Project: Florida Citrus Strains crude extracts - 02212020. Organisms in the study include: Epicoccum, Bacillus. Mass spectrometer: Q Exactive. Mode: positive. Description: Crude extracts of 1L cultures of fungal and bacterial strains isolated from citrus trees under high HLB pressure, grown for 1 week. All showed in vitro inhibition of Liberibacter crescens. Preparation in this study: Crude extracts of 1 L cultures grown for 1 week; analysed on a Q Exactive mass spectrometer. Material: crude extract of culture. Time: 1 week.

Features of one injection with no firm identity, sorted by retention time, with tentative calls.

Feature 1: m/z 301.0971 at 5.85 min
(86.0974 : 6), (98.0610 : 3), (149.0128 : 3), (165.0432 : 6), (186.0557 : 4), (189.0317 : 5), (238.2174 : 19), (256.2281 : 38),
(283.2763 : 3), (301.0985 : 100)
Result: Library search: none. No formula scored well. Fragments with one fitting formula: 98.0610 C5H8NO+, 86.0974 C5H12N+.

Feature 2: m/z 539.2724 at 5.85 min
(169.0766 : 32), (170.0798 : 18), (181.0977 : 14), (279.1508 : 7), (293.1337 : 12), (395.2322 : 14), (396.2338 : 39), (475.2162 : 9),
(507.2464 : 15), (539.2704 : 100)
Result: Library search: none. No formula scored well. Losses from the precursor: CH4O to 507.2464.

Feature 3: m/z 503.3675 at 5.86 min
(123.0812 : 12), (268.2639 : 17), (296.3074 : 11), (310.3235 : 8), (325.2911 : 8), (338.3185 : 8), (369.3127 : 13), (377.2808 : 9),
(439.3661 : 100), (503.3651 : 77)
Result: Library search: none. No formula scored well. Fragments with one fitting formula: 123.0812 C8H11O+.

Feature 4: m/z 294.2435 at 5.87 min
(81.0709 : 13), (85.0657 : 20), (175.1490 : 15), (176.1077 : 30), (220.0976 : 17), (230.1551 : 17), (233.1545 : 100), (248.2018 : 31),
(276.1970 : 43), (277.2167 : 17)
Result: Ion formula probably C18H32NO2+.

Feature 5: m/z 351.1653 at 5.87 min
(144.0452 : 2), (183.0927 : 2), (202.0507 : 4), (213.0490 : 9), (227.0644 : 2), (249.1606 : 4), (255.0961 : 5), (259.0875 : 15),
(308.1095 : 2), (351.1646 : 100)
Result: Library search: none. No formula scored well.

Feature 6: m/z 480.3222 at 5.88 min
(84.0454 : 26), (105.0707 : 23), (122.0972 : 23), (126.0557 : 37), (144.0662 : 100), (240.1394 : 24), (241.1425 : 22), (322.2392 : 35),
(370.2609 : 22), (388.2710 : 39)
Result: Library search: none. No formula scored well. Fragments with one fitting formula: 144.0662 C6H10NO3+, 126.0557 C6H8NO2+, 84.0454 C4H6NO+. Commonly read as 84.0454 (glutamate or glutamine fragment), though other structures fit.

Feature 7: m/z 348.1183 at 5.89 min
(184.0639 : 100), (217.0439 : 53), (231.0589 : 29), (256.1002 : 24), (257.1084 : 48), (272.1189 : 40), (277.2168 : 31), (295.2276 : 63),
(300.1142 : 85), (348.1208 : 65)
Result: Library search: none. No formula scored well. Losses from the precursor: CH4S to 300.1142.

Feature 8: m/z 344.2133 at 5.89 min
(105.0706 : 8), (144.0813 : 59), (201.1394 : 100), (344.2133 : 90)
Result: Ion formula probably C23H26N3+. (p = 0.83)

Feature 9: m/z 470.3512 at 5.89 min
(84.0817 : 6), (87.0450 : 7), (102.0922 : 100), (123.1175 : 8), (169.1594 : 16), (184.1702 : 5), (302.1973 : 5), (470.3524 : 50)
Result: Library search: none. Tentative formulas, best first: C26H48NO6+ (92% of fragment height). Fragments with one fitting formula: 169.1594 C11H21O+, 123.1175 C9H15+, 102.0922 C5H12NO+.

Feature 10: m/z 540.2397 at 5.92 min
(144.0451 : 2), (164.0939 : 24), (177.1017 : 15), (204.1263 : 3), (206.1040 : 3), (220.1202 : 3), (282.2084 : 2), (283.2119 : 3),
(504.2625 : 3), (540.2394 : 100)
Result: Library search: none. No formula scored well. Losses from the precursor: HCl to 504.2625. Fragments with one fitting formula: 164.0939 C7H10N5+.

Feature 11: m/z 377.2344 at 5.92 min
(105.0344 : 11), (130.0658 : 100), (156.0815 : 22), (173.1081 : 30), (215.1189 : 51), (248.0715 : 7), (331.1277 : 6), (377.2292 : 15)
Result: Ion formula probably C23H29N4O+. (p = 0.61)

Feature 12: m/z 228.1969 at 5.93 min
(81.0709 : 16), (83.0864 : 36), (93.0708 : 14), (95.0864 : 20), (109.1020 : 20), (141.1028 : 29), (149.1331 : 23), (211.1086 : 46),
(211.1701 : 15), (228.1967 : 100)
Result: C13H26NO2+; most likely C13H25NO2 as [M+H]+. No structure assigned. (p = 0.84)

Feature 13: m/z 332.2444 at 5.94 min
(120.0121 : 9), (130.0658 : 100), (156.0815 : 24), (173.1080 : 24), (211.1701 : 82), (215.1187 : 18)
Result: Ion formula probably C17H34NO5+. This ion alone may not settle the call. (p = 0.72)

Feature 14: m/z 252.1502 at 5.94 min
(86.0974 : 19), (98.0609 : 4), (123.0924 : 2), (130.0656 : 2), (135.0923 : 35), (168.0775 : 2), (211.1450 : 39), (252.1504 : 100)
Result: Ion formula C16H18N3+; adduct and structure open. (p = 0.98)

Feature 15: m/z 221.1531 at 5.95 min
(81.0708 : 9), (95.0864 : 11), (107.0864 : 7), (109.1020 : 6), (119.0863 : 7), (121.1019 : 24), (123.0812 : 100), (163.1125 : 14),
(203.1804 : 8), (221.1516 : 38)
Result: Ion formula probably C12H22NaO2+. This ion alone may not settle the call. (p = 0.63)

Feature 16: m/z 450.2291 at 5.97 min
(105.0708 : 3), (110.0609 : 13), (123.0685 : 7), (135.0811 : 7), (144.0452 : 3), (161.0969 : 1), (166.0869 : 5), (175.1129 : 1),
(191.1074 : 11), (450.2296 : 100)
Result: Ion formula probably C27H32NO5+. (p = 0.60)

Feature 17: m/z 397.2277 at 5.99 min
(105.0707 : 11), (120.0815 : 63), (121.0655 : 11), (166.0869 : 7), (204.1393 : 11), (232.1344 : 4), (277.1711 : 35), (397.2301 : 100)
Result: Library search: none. Tentative formulas, best first: C19H33N4O3S+ (100% of fragment height). Fragments with one fitting formula: 121.0655 C8H9O+, 120.0815 C8H10N+, 105.0707 C8H9+. Commonly read as 120.0815 (phenylalanine immonium), though other structures fit.

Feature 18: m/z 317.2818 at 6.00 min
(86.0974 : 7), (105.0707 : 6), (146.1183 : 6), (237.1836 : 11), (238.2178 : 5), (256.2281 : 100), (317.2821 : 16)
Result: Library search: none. Tentative formulas, best first: C17H37N2O3+ (75% of fragment height). Fragments with one fitting formula: 146.1183 C7H16NO2+, 105.0707 C8H9+, 86.0974 C5H12N+.

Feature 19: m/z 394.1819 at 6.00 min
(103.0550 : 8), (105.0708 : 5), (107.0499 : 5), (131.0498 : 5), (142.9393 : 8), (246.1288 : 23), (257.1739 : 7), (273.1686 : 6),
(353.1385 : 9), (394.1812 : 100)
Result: C27H24NO2+; most likely C27H23NO2 as [M+H]+. No structure assigned. (p = 0.75).
Candidates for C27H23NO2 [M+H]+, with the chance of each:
  O=C(O)CC(c1ccccc1)n1c(-c2ccccc2)cc2c1CCc1ccccc1-2: 0.38
  other: 0.62

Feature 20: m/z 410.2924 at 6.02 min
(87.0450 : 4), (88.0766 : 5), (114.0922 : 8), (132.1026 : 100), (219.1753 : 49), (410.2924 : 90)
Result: Ion formula probably C23H40NO5+. (p = 0.73).
Candidates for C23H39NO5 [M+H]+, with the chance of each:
  CC=CCCC(CC1OC(=O)C1CCCCCC)OC(=O)C(CC(C)C)NC=O: 0.11
  other: 0.89

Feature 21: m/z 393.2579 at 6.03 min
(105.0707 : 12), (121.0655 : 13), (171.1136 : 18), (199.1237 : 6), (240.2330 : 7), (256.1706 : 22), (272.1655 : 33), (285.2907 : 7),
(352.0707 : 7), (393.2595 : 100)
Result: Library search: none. Tentative formulas, best first: C22H37N2O2S+ (92% of fragment height). Top candidate: [M+H]+ of C22H36N2O2S. Fragments with one fitting formula: 171.1136 C8H15N2O2+, 121.0655 C8H9O+, 105.0707 C8H9+.

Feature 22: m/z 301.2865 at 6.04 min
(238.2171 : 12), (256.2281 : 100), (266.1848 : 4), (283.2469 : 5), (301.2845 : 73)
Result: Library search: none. Tentative formulas, best first: C17H37N2O2+ (64% of fragment height). Top candidate: [M+H]+ of C17H36N2O2. Losses from the precursor: C2H7N to 256.2281.

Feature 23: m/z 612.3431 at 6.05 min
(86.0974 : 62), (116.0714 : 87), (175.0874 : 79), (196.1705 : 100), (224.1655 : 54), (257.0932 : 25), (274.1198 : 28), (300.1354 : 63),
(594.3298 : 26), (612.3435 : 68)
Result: Ion formula probably C32H46N5O7+. This scan alone may not settle the call. (p = 0.65)

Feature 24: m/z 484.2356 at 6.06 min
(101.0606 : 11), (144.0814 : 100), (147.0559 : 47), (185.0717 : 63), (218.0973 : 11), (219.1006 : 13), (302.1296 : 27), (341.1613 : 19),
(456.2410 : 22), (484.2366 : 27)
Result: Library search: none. No formula scored well. Losses from the precursor: CO to 456.2410. Fragments with one fitting formula: 144.0814 C10H10N+, 101.0606 C5H9O2+.

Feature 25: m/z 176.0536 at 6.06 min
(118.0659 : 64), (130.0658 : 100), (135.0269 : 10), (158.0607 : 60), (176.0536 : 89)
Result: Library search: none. No formula scored well. Fragments with one fitting formula: 130.0658 C9H8N+, 118.0659 C8H8N+. Commonly read as 130.0658 (indole methylene), though other structures fit.

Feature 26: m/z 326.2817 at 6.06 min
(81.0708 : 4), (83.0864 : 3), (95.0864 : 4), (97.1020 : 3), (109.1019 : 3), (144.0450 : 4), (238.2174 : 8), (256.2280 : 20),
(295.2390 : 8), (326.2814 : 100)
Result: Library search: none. Tentative formulas, best first: C18H36N3O2+ (93% of fragment height). Losses from the precursor: CH5N to 295.2390. Fragments with one fitting formula: 97.1020 C7H13+, 95.0864 C7H11+, 81.0708 C6H9+.

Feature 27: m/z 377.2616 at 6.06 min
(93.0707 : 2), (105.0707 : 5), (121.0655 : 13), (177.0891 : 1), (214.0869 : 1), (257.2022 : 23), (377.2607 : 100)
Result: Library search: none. Tentative formulas, best first: C25H33N2O+ (80% of fragment height). Fragments with one fitting formula: 121.0655 C8H9O+, 105.0707 C8H9+, 93.0707 C7H9+.

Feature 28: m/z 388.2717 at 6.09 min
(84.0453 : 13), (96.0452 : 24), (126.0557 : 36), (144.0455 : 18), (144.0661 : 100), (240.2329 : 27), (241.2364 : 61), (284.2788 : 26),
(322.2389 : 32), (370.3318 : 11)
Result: Ion formula probably C20H38NO6+. (p = 0.61)

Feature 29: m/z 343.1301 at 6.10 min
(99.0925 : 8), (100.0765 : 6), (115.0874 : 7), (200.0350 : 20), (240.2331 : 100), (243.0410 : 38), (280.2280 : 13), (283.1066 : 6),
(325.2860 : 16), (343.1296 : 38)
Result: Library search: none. No formula scored well. Fragments with one fitting formula: 115.0874 C5H11N2O+, 100.0765 C5H10NO+, 99.0925 C5H11N2+.

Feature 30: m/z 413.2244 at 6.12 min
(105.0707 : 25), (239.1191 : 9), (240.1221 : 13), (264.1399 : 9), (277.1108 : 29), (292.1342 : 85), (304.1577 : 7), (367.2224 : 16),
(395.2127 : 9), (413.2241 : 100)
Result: C27H29N2O2+; most likely C27H28N2O2 as [M+H]+. No structure assigned. (p = 0.84)

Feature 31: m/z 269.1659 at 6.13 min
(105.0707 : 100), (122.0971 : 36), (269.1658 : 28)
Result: [M+H]+ of C17H20N2O; best candidate, uncertain: 1,3-Diphenethylurea, O=C(NCCc1ccccc1)NCCc1ccccc1. (p = 0.55).
Candidates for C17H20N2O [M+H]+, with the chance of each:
  1,3-Diphenethylurea, O=C(NCCc1ccccc1)NCCc1ccccc1: 0.55
  other: 0.45

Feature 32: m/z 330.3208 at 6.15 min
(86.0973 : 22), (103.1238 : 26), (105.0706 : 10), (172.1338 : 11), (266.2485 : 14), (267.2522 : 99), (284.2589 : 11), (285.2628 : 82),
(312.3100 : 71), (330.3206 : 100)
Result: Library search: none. No formula scored well. Losses from the precursor: H2O to 312.3100, C2H7N to 285.2628. Fragments with one fitting formula: 105.0706 C8H9+, 103.1238 C5H15N2+, 86.0973 C5H12N+. Commonly read as 86.0973 (leucine or isoleucine immonium), though other structures fit.

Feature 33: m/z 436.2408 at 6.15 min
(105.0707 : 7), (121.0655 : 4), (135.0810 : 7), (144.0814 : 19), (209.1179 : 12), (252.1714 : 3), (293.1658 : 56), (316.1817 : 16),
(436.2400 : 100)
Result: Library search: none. No formula scored well. Fragments with one fitting formula: 144.0814 C10H10N+, 135.0810 C9H11O+, 105.0707 C8H9+.

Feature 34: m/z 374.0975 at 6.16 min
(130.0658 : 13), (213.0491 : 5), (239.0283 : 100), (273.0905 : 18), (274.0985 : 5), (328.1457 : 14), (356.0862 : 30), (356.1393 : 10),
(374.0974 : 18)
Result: Ion formula probably C21H16N3O2S+. (p = 0.66)
